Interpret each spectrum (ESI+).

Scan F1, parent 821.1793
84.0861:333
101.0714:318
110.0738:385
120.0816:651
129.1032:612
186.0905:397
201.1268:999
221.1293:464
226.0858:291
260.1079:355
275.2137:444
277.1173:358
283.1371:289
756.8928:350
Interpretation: By mass alone: 129.1032 C6H13N2O+, 120.0816 C8H10N+, 101.0714 C4H9N2O+. Often a marker: 120.0816 (phenylalanine immonium); isomers are possible. Formula: undetermined. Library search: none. tR 280 s.

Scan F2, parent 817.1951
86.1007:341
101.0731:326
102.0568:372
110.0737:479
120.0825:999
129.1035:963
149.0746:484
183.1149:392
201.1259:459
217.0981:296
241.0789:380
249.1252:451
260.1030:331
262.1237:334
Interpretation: By mass alone: 129.1035 C6H13N2O+. Formula: undetermined. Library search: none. tR 309 s.

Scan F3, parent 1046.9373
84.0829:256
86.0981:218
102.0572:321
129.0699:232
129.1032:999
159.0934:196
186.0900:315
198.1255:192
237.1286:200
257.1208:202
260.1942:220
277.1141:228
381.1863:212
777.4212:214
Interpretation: By mass alone: 129.1032 C6H13N2O+. Formula: undetermined. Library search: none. tR 328 s.

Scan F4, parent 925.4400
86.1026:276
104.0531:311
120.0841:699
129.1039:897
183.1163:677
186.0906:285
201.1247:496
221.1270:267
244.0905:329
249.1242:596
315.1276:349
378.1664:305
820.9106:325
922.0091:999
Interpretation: Formula: undetermined. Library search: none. tR 305 s.

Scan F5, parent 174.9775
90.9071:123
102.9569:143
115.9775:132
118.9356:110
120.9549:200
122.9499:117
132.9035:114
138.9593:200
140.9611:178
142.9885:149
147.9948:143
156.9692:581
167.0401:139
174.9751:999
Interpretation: Likely inorganic or metal-containing ion. Confidence 0.65. tR 119 s.

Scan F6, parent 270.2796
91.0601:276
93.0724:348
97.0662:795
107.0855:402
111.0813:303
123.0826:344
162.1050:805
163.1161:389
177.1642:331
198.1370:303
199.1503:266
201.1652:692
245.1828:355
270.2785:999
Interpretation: Formula: undetermined. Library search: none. tR 484 s.

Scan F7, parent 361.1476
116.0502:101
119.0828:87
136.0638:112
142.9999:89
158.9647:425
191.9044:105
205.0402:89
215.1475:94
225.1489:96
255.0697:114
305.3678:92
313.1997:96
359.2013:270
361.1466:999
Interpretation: By mass alone: 119.0828 C4H11N2O2+, 116.0502 C8H6N+. Formula: undetermined. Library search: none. tR 675 s.

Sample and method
Instrument: maXis
Run details: method: C18 reverse phase, positive ESI LC-MS/MS; run type: blank
